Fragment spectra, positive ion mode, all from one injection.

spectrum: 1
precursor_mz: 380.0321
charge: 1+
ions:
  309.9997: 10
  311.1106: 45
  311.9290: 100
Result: Reads as inorganic or metal-containing ion. This scan alone may not settle the call. Estimated probability 0.78. Retention 12.4 min. Energy setting: 35.

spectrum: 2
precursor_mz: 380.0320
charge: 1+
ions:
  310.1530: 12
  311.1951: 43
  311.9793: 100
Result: Reads as inorganic or metal-containing ion. This scan alone may not settle the call. Estimated probability 0.78. Retention 12.4 min. Energy setting: 35.

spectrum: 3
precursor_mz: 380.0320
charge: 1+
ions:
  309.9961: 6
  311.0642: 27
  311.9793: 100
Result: Reads as inorganic or metal-containing ion. This scan alone may not settle the call. Estimated probability 0.78. Retention 12.6 min. Energy setting: 35.

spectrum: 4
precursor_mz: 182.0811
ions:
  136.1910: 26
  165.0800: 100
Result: [M+H]+ of C9H11NO3; best candidate, uncertain: Tyrosine, NC(Cc1ccc(O)cc1)C(=O)O. This scan alone may not settle the call. Estimated probability 0.56. The spectrum may be mixed. Retention 12.6 min. Energy setting: 35.
Possible structures for C9H11NO3 [M+H]+ (probability): Tyrosine, NC(Cc1ccc(O)cc1)C(=O)O (56%); none of these (44%)

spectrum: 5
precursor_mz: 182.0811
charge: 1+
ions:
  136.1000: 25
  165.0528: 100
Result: Ion formula C9H12NO3+; adduct and structure open. This scan alone may not settle the call. Retention 12.6 min. Energy setting: 35.

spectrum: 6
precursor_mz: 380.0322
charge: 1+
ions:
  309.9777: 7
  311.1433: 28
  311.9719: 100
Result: Reads as inorganic or metal-containing ion. This scan alone may not settle the call. Estimated probability 0.78. Retention 12.6 min. Energy setting: 35.

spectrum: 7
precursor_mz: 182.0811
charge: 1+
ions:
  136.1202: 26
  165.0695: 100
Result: Ion formula C9H12NO3+; adduct and structure open. This scan alone may not settle the call. Some main peaks are unassigned, so the spectrum may be mixed. Retention 12.6 min. Energy setting: 35.

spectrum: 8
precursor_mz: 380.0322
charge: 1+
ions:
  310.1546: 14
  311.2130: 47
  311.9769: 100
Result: Reads as inorganic or metal-containing ion. This scan alone may not settle the call. Estimated probability 0.78. Retention 12.6 min. Energy setting: 35.

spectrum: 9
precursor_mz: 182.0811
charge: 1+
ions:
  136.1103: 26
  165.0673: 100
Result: Ion formula C9H12NO3+; adduct and structure open. This scan alone may not settle the call. Some main peaks are unassigned, so the spectrum may be mixed. The spectrum may be mixed. Retention 12.7 min. Energy setting: 35.

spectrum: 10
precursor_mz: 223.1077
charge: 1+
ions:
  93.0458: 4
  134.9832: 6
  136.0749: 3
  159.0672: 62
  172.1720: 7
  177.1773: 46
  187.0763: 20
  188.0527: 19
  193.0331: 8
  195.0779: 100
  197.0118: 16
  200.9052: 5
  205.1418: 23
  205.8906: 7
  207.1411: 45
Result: Ion formula probably C11H15N2O3+. This ion alone may not settle the call. Some main peaks are unassigned, so the spectrum may be mixed. Retention 12.7 min. Energy setting: 35.

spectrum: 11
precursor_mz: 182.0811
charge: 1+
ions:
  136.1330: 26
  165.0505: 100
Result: Ion formula C9H12NO3+; adduct and structure open. Some main peaks are unassigned, so the spectrum may be mixed. Retention 12.7 min. Energy setting: 35.

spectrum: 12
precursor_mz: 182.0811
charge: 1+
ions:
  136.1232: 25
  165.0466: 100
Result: Ion formula C9H12NO3+; adduct and structure open. This scan alone may not settle the call. Some main peaks are unassigned, so the spectrum may be mixed. Retention 12.7 min. Energy setting: 35.

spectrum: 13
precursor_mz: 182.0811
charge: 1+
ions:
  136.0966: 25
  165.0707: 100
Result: Ion formula C9H12NO3+; adduct and structure open. This scan alone may not settle the call. Some main peaks are unassigned, so the spectrum may be mixed. The spectrum may be mixed. Retention 12.8 min. Energy setting: 35.

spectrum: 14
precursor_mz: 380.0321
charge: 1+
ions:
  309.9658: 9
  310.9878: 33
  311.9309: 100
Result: Reads as inorganic or metal-containing ion. This scan alone may not settle the call. Estimated probability 0.78. Retention 12.8 min. Energy setting: 35.

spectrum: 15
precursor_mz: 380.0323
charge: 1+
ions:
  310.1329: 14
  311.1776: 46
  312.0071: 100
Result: Reads as inorganic or metal-containing ion. This scan alone may not settle the call. Estimated probability 0.78. Retention 12.8 min. Energy setting: 35.

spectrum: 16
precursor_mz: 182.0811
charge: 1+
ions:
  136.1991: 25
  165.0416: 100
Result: Ion formula probably C9H12NO3+. This scan alone may not settle the call. The spectrum may be mixed. Retention 12.8 min. Energy setting: 35.

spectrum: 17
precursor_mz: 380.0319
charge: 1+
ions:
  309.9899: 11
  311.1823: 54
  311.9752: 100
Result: Reads as inorganic or metal-containing ion. This scan alone may not settle the call. Estimated probability 0.78. Retention 12.8 min. Energy setting: 35.

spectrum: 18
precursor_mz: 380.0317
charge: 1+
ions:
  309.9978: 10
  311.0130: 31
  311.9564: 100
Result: Reads as inorganic or metal-containing ion. This scan alone may not settle the call. Estimated probability 0.78. Retention 12.9 min. Energy setting: 35.

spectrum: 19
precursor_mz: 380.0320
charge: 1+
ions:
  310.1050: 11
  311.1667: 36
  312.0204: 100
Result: Reads as inorganic or metal-containing ion. This scan alone may not settle the call. Estimated probability 0.78. Retention 12.9 min. Energy setting: 35.

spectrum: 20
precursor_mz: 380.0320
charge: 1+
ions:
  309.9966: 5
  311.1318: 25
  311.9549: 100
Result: Reads as inorganic or metal-containing ion. This scan alone may not settle the call. Estimated probability 0.78. Retention 13.0 min. Energy setting: 35.

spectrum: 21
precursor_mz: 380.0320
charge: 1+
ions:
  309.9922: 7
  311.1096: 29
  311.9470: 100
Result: Reads as inorganic or metal-containing ion. This scan alone may not settle the call. Estimated probability 0.78. Retention 13.0 min. Energy setting: 35.

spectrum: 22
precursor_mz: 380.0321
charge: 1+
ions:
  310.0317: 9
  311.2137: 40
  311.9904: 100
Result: Reads as inorganic or metal-containing ion. This scan alone may not settle the call. Estimated probability 0.78. Retention 13.0 min. Energy setting: 35.

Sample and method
Organism listed for the study: Spinacia oleracea
Mass spectrometer: LTQ-FT (Thermo Fisher Scientific)
This injection: tissue: leaf; treatment: no film; cultivar: Nihon
Accession: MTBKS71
